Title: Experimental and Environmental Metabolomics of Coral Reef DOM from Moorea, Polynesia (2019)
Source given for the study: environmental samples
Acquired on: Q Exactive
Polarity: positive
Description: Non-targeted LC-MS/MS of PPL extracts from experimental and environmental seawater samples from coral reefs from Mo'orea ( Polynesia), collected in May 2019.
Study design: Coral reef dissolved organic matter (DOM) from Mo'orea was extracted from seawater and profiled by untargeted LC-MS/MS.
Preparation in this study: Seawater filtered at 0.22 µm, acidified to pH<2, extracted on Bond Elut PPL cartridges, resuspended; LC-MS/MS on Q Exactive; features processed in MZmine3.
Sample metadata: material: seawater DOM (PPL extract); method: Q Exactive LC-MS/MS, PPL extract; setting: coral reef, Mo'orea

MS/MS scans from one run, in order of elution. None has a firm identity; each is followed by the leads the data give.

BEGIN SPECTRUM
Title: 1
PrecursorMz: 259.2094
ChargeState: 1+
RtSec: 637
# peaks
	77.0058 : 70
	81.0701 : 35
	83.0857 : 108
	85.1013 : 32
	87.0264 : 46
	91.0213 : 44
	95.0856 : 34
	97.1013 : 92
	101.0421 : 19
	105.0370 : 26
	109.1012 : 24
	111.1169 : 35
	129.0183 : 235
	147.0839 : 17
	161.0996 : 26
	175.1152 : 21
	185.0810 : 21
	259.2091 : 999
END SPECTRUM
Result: Ion C15H31OS+, likely [M+H]+ of C15H30OS; structure open. This scan alone may not settle the call.
Assigned peaks: m/z 77.0058 C2H5OS+; m/z 81.0701 C6H9+; m/z 83.0857 C6H11+; m/z 85.1013 C6H13+; m/z 87.0264 C4H7S+; m/z 91.0213 C3H7OS+; m/z 95.0856 C7H11+; m/z 97.1013 C7H13+; m/z 101.0421 C5H9S+; m/z 105.0370 C4H9OS+; m/z 109.1012 C8H13+; m/z 111.1169 C8H15+; m/z 147.0839 C7H15OS+; m/z 161.0996 C8H17OS+; m/z 175.1152 C9H19OS+; m/z 259.2091 C15H31OS+ (precursor)

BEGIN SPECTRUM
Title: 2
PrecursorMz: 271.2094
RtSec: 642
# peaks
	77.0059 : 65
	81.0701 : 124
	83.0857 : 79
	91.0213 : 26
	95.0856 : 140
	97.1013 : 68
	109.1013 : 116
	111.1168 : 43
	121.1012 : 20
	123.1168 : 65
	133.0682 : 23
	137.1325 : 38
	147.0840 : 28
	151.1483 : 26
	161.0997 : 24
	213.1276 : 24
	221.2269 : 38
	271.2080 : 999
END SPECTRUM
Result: Ion C16H31OS+, likely [M+H]+ of C16H30OS; structure open.
Assigned peaks: m/z 77.0059 C2H5OS+; m/z 81.0701 C6H9+; m/z 83.0857 C6H11+; m/z 91.0213 C3H7OS+; m/z 95.0856 C7H11+; m/z 97.1013 C7H13+; m/z 109.1013 C8H13+; m/z 111.1168 C8H15+; m/z 121.1012 C9H13+; m/z 123.1168 C9H15+; m/z 133.0682 C6H13OS+; m/z 137.1325 C10H17+; m/z 147.0840 C7H15OS+; m/z 151.1483 C11H19+; m/z 161.0997 C8H17OS+; m/z 221.2269 C16H29+; m/z 271.2080 C16H31OS+ (precursor)

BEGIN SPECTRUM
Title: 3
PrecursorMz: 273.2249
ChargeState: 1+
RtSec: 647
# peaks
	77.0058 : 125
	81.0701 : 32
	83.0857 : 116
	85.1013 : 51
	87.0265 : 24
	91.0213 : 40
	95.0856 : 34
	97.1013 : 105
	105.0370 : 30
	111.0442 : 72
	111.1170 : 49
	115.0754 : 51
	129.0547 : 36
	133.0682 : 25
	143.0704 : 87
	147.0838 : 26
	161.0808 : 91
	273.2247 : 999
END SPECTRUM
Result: Ion C16H33OS+, likely [M+H]+ of C16H32OS; structure open. This scan alone may not settle the call.
Assigned peaks: m/z 77.0058 C2H5OS+; m/z 81.0701 C6H9+; m/z 83.0857 C6H11+; m/z 85.1013 C6H13+; m/z 87.0265 C4H7S+; m/z 91.0213 C3H7OS+; m/z 95.0856 C7H11+; m/z 97.1013 C7H13+; m/z 105.0370 C4H9OS+; m/z 111.1170 C8H15+; m/z 133.0682 C6H13OS+; m/z 147.0838 C7H15OS+; m/z 273.2247 C16H33OS+ (precursor)

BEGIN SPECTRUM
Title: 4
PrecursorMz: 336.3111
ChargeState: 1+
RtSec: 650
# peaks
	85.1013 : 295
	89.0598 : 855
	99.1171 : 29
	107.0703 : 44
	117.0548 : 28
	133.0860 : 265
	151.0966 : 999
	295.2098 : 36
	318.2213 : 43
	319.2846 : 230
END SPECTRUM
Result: Likely Triethylene Glycol Monododecyl Ether, CCCCCCCCCCCCOCCOCCOCCO or a close isomer (C18H38O4, [M+NH4]+). Likely class: Organooxygen compounds.
Chance of each structure for C18H38O4 [M+NH4]+: 0.72 Triethylene Glycol Monododecyl Ether, CCCCCCCCCCCCOCCOCCOCCO; 0.06 2-[2-[2-(10-methylundecoxy)ethoxy]ethoxy]ethanol, CC(C)CCCCCCCCCOCCOCCOCCO; 0.05 2-[2-[2-(3-methylundecoxy)ethoxy]ethoxy]ethanol, CCCCCCCCC(C)CCOCCOCCOCCO; 0.04 2-[2-[2-(9-methylundecoxy)ethoxy]ethoxy]ethanol, CCC(C)CCCCCCCCOCCOCCOCCO; 0.03 2-[2-[2-(5-methylundecoxy)ethoxy]ethoxy]ethanol, CCCCCCC(C)CCCCOCCOCCOCCO; 0.10 not listed
Assigned peaks: m/z 85.1013 C6H13+; m/z 107.0703 C4H11O3+; m/z 151.0966 C6H15O4+; m/z 319.2846 C18H39O4+

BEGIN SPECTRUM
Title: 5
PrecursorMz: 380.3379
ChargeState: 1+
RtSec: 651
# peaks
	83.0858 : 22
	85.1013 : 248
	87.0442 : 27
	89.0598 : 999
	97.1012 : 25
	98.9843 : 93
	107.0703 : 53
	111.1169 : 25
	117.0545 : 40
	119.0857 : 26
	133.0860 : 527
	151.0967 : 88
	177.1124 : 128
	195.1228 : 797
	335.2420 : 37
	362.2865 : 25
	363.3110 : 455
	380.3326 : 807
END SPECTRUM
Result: Mass differences fit NH3 to 363.3110. Small ions: 151.0967 C6H15O4+, 133.0860 C6H13O3+, 107.0703 C4H11O3+, 89.0598 C4H9O2+, 85.1013 C6H13+.

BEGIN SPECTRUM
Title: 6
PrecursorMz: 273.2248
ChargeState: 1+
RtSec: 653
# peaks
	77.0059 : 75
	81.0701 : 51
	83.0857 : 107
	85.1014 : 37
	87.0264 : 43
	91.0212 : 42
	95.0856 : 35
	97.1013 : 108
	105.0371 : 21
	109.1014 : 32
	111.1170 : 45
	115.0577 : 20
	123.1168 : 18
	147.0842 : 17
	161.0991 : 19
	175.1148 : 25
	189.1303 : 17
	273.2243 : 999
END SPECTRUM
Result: Ion C16H33OS+, likely [M+H]+ of C16H32OS; structure open.
Assigned peaks: m/z 77.0059 C2H5OS+; m/z 81.0701 C6H9+; m/z 83.0857 C6H11+; m/z 85.1014 C6H13+; m/z 87.0264 C4H7S+; m/z 91.0212 C3H7OS+; m/z 95.0856 C7H11+; m/z 97.1013 C7H13+; m/z 105.0371 C4H9OS+; m/z 109.1014 C8H13+; m/z 111.1170 C8H15+; m/z 115.0577 C6H11S+; m/z 123.1168 C9H15+; m/z 147.0842 C7H15OS+; m/z 161.0991 C8H17OS+; m/z 175.1148 C9H19OS+; m/z 189.1303 C10H21OS+; m/z 273.2243 C16H33OS+ (precursor)

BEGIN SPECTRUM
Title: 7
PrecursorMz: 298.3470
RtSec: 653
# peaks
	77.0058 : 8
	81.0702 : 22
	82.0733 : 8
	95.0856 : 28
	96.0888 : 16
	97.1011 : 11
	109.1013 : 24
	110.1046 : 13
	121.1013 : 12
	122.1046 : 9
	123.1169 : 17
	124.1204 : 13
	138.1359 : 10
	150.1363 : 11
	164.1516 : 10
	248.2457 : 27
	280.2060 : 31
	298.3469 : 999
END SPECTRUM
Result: Ion formula probably C20H44N+.

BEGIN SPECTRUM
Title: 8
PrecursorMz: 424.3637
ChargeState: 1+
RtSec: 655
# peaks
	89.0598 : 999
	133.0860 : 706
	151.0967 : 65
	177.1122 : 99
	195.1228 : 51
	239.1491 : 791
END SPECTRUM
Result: Likely Laureth-5, CCCCCCCCCCCCOCCOCCOCCOCCOCCO or a close isomer (C22H46O6, [M+NH4]+).
Chance of each structure for C22H46O6 [M+NH4]+: 0.80 Laureth-5, CCCCCCCCCCCCOCCOCCOCCOCCOCCO; 0.20 not listed
Assigned peaks: m/z 151.0967 C6H15O4+; m/z 195.1228 C8H19O5+; m/z 239.1491 C10H23O6+

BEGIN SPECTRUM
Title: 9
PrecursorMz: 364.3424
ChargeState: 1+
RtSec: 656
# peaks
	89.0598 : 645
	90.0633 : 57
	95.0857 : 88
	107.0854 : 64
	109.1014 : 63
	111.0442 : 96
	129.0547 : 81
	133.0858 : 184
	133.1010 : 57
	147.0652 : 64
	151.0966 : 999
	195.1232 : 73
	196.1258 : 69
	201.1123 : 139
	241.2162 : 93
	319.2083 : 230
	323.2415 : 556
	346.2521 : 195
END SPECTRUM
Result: Tentatively 2-[2-(2-tetradecoxyethoxy)ethoxy]ethanol, CCCCCCCCCCCCCCOCCOCCOCCO or a related isomer (C20H42O4, [M+NH4]+).
Chance of each structure for C20H42O4 [M+NH4]+: 0.22 2-[2-(2-tetradecoxyethoxy)ethoxy]ethanol, CCCCCCCCCCCCCCOCCOCCOCCO; 0.78 not listed
Assigned peaks: m/z 95.0857 C7H11+; m/z 107.0854 C8H11+; m/z 109.1014 C8H13+; m/z 133.1010 C10H13+; m/z 151.0966 C6H15O4+

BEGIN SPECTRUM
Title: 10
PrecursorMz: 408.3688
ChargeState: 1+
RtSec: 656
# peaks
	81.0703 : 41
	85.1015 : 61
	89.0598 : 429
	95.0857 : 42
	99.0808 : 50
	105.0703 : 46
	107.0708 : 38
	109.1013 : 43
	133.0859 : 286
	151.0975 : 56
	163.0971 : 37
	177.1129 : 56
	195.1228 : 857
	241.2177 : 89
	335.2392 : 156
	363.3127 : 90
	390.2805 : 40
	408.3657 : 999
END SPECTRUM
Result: Small ions: 151.0975 C7H11N4+, 133.0859 C6H13O3+, 109.1013 C8H13+, 105.0703 C8H9+, 99.0808 C6H11O+, 89.0598 C4H9O2+, 85.1015 C6H13+.

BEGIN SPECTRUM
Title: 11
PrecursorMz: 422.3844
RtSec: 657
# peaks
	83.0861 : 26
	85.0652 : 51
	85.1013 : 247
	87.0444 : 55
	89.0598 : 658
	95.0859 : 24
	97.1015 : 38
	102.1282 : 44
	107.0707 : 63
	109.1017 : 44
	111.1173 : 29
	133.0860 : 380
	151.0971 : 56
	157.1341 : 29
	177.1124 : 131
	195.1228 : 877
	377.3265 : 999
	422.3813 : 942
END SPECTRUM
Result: Mass differences fit C2H7N to 377.3265. Small ions: 133.0860 C6H13O3+, 107.0707 C4H11O3+, 89.0598 C4H9O2+, 87.0444 C4H7O2+, 85.1013 C6H13+, 85.0652 C5H9O+.

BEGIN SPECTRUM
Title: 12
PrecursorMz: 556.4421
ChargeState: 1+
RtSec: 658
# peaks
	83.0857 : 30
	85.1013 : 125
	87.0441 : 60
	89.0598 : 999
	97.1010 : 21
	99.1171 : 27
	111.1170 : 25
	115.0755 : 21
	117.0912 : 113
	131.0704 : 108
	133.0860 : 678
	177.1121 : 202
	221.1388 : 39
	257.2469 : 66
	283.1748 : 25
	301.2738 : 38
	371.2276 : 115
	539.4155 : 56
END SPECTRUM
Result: Tentatively Octaethylene glycol monododecyl ether, CCCCCCCCCCCCOCCOCCOCCOCCOCCOCCOCCOCCO or a related isomer (C28H58O9, [M+NH4]+). Likely class: Organooxygen compounds.
Chance of each structure for C28H58O9 [M+NH4]+: 0.58 Octaethylene glycol monododecyl ether, CCCCCCCCCCCCOCCOCCOCCOCCOCCOCCOCCOCCO; 0.42 not listed
Assigned peaks: m/z 85.1013 C6H13+; m/z 87.0441 C4H7O2+; m/z 89.0598 C4H9O2+; m/z 117.0912 C6H13O2+; m/z 131.0704 C6H11O3+; m/z 133.0860 C6H13O3+; m/z 177.1121 C8H17O4+; m/z 257.2469 C16H33O2+; m/z 371.2276 C16H35O9+; m/z 539.4155 C28H59O9+

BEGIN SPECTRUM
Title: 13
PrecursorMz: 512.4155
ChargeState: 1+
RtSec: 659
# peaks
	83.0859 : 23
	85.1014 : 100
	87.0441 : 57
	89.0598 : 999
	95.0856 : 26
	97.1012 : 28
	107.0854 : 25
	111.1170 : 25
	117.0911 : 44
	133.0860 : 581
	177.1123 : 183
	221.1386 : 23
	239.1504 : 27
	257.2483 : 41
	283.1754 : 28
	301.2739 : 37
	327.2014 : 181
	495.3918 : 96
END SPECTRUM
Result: Likely Dodecylheptaglycol, CCCCCCCCCCCCOCCOCCOCCOCCOCCOCCOCCO or a close isomer (C26H54O8, [M+NH4]+).
Chance of each structure for C26H54O8 [M+NH4]+: 0.70 Dodecylheptaglycol, CCCCCCCCCCCCOCCOCCOCCOCCOCCOCCOCCO; 0.30 not listed
Assigned peaks: m/z 85.1014 C6H13+; m/z 87.0441 C4H7O2+; m/z 89.0598 C4H9O2+; m/z 117.0911 C6H13O2+; m/z 133.0860 C6H13O3+; m/z 177.1123 C8H17O4+; m/z 257.2483 C16H33O2+; m/z 327.2014 C14H31O8+

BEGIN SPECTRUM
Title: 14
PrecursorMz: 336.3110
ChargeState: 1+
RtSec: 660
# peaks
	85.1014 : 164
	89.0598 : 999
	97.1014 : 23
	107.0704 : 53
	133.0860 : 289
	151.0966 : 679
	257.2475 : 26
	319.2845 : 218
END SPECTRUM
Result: Likely Triethylene Glycol Monododecyl Ether, CCCCCCCCCCCCOCCOCCOCCO or a close isomer (C18H38O4, [M+NH4]+). Likely class: Organooxygen compounds.
Chance of each structure for C18H38O4 [M+NH4]+: 0.72 Triethylene Glycol Monododecyl Ether, CCCCCCCCCCCCOCCOCCOCCO; 0.06 2-[2-[2-(10-methylundecoxy)ethoxy]ethoxy]ethanol, CC(C)CCCCCCCCCOCCOCCOCCO; 0.05 2-[2-[2-(3-methylundecoxy)ethoxy]ethoxy]ethanol, CCCCCCCCC(C)CCOCCOCCOCCO; 0.04 2-[2-[2-(9-methylundecoxy)ethoxy]ethoxy]ethanol, CCC(C)CCCCCCCCOCCOCCOCCO; 0.03 2-[2-[2-(5-methylundecoxy)ethoxy]ethoxy]ethanol, CCCCCCC(C)CCCCOCCOCCOCCO; 0.10 not listed
Assigned peaks: m/z 85.1014 C6H13+; m/z 107.0704 C4H11O3+; m/z 151.0966 C6H15O4+; m/z 319.2845 C18H39O4+

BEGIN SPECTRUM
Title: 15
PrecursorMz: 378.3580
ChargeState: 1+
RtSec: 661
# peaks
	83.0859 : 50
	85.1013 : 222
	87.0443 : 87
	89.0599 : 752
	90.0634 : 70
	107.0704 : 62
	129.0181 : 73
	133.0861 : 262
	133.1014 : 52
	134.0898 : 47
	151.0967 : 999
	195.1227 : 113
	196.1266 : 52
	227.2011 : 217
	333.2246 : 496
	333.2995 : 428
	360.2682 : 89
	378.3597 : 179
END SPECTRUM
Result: Tentatively 2-[2-(2-pentadecoxyethoxy)ethoxy]ethanol, CCCCCCCCCCCCCCCOCCOCCOCCO or a related isomer (C21H44O4, [M+NH4]+).
Chance of each structure for C21H44O4 [M+NH4]+: 0.23 2-[2-(2-pentadecoxyethoxy)ethoxy]ethanol, CCCCCCCCCCCCCCCOCCOCCOCCO; 0.77 not listed
Assigned peaks: m/z 83.0859 C6H11+; m/z 85.1013 C6H13+; m/z 87.0443 C4H7O2+; m/z 107.0704 C4H11O3+; m/z 133.1014 C10H13+; m/z 151.0967 C6H15O4+; m/z 333.2995 C19H41O4+; m/z 378.3597 C21H48NO4+ (precursor)

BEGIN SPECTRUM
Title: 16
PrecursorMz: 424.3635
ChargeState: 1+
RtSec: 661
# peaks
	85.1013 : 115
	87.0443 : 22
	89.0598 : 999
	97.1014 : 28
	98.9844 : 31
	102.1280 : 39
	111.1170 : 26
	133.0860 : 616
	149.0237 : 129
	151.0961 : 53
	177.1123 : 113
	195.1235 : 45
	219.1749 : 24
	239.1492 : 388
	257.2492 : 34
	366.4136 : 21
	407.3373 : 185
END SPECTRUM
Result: Likely Laureth-5, CCCCCCCCCCCCOCCOCCOCCOCCOCCO or a close isomer (C22H46O6, [M+NH4]+). Likely class: Organooxygen compounds.
Chance of each structure for C22H46O6 [M+NH4]+: 0.81 Laureth-5, CCCCCCCCCCCCOCCOCCOCCOCCOCCO; 0.19 not listed
Assigned peaks: m/z 85.1013 C6H13+; m/z 151.0961 C6H15O4+; m/z 195.1235 C8H19O5+; m/z 239.1492 C10H23O6+; m/z 407.3373 C22H47O6+

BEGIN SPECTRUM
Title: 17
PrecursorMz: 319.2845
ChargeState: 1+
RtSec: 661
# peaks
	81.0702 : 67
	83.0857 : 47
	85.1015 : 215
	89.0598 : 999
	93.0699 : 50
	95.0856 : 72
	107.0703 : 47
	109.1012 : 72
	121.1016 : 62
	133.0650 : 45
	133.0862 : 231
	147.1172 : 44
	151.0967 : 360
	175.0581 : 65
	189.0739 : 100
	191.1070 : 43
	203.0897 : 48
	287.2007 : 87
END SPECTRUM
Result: Likely Triethylene Glycol Monododecyl Ether, CCCCCCCCCCCCOCCOCCOCCO or a close isomer (C18H38O4, [M+H]+).
Chance of each structure for C18H38O4 [M+H]+: 0.76 Triethylene Glycol Monododecyl Ether, CCCCCCCCCCCCOCCOCCOCCO; 0.24 not listed
Assigned peaks: m/z 81.0702 C6H9+; m/z 83.0857 C6H11+; m/z 85.1015 C6H13+; m/z 93.0699 C7H9+; m/z 95.0856 C7H11+; m/z 107.0703 C4H11O3+; m/z 109.1012 C8H13+; m/z 121.1016 C9H13+; m/z 147.1172 C11H15+; m/z 151.0967 C6H15O4+

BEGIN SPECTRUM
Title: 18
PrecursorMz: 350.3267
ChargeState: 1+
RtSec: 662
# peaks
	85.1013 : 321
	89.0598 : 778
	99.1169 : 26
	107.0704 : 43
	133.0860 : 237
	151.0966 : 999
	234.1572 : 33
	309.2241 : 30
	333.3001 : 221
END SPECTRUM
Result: Tentatively 2-[2-(2-tridecoxyethoxy)ethoxy]ethanol, CCCCCCCCCCCCCOCCOCCOCCO or a related isomer (C19H40O4, [M+NH4]+).
Chance of each structure for C19H40O4 [M+NH4]+: 0.57 2-[2-(2-tridecoxyethoxy)ethoxy]ethanol, CCCCCCCCCCCCCOCCOCCOCCO; 0.43 not listed
Assigned peaks: m/z 85.1013 C6H13+; m/z 107.0704 C4H11O3+; m/z 151.0966 C6H15O4+; m/z 333.3001 C19H41O4+

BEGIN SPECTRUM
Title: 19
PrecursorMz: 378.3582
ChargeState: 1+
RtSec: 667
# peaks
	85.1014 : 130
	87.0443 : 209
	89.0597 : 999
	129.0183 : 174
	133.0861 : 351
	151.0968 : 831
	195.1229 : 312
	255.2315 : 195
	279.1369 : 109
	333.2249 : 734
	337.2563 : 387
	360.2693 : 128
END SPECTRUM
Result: Tentatively 2-[2-(2-pentadecoxyethoxy)ethoxy]ethanol, CCCCCCCCCCCCCCCOCCOCCOCCO or a related isomer (C21H44O4, [M+NH4]+).
Chance of each structure for C21H44O4 [M+NH4]+: 0.54 2-[2-(2-pentadecoxyethoxy)ethoxy]ethanol, CCCCCCCCCCCCCCCOCCOCCOCCO; 0.46 not listed
Assigned peaks: m/z 85.1014 C6H13+; m/z 87.0443 C4H7O2+; m/z 151.0968 C6H15O4+

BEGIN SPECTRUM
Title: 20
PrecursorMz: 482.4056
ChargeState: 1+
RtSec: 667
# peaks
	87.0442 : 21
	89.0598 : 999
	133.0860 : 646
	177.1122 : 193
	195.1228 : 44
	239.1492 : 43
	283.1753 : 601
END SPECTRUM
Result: Ion C25H56NO7+, likely [M+NH4]+ of C25H52O7; structure open.
Chance of each structure for C25H52O7 [M+NH4]+: 0.27 CCCCCCCCCCCCCOCCOCCOCCOCCOCCOCCO; 0.08 CCCCCCCCCCCC(C)OCCOCCOCCOCCOCCOCCO (in silico); 0.65 not listed
Assigned peaks: m/z 195.1228 C8H19O5+; m/z 239.1492 C10H23O6+; m/z 283.1753 C12H27O7+

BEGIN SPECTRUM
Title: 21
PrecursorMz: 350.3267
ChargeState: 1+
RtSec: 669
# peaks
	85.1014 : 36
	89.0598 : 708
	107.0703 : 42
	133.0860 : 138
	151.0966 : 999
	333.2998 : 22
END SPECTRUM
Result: Tentatively 2-[2-(2-tridecoxyethoxy)ethoxy]ethanol, CCCCCCCCCCCCCOCCOCCOCCO or a related isomer (C19H40O4, [M+NH4]+).
Chance of each structure for C19H40O4 [M+NH4]+: 0.50 2-[2-(2-tridecoxyethoxy)ethoxy]ethanol, CCCCCCCCCCCCCOCCOCCOCCO; 0.09 2-[2-(2-tridecan-2-yloxyethoxy)ethoxy]ethanol, CCCCCCCCCCCC(C)OCCOCCOCCO; 0.41 not listed
Assigned peaks: m/z 107.0703 C4H11O3+; m/z 151.0966 C6H15O4+

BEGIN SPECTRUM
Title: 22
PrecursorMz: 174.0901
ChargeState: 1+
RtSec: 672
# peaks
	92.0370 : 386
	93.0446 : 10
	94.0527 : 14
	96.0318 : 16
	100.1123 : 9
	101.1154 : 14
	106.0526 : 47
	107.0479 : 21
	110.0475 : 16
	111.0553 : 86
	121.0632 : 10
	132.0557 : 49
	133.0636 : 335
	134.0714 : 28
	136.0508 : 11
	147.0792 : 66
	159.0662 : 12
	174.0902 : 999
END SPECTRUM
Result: Mass differences fit HCN to 147.0792. Small ions: 134.0714 C7H8N3+, 132.0557 C7H6N3+.

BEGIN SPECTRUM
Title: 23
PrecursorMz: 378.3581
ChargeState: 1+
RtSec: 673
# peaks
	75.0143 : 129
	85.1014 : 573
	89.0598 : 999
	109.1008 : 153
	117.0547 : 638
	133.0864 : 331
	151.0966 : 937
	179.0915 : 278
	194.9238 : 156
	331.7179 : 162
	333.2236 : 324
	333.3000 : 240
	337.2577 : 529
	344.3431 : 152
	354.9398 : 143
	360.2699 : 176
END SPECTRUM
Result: Ion C21H48NO4+, likely [M+NH4]+ of C21H44O4; structure open. This scan alone may not settle the call.
Chance of each structure for C21H44O4 [M+NH4]+: 0.43 2-[2-(2-pentadecoxyethoxy)ethoxy]ethanol, CCCCCCCCCCCCCCCOCCOCCOCCO; 0.57 not listed
Assigned peaks: m/z 85.1014 C6H13+; m/z 109.1008 C8H13+; m/z 117.0547 C5H9O3+; m/z 151.0966 C6H15O4+; m/z 333.3000 C19H41O4+

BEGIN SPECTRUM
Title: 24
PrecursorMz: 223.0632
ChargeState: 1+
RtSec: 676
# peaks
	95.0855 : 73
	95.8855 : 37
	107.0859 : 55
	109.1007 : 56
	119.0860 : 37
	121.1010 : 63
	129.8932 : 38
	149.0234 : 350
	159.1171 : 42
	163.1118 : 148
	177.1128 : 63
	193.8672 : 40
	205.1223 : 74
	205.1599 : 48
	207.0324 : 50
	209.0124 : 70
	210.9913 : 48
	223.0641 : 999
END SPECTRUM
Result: Small ions: 119.0860 C9H11+, 107.0859 C8H11+, 95.0855 C7H11+.

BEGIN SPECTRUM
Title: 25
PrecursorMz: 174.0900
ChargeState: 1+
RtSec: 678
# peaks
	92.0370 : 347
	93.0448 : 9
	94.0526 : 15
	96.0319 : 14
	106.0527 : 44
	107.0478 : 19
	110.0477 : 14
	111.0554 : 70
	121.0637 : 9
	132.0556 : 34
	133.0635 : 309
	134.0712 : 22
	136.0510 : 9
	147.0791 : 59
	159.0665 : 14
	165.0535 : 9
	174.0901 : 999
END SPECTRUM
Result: Mass differences fit HCN to 147.0791. Small ions: 134.0712 C7H8N3+, 132.0556 C7H6N3+.
